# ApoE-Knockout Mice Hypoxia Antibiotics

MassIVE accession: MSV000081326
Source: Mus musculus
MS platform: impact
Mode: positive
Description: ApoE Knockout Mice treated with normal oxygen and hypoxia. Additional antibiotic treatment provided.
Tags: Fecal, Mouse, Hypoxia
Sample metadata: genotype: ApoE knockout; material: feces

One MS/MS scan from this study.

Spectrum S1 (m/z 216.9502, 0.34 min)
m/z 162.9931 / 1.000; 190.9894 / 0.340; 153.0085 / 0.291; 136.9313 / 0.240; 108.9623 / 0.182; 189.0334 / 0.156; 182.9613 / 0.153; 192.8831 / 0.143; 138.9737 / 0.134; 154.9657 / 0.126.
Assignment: Tentative composition C5H3ClNaO6+. This ion alone may not settle the call. Some main peaks are unassigned, so the spectrum may be mixed.
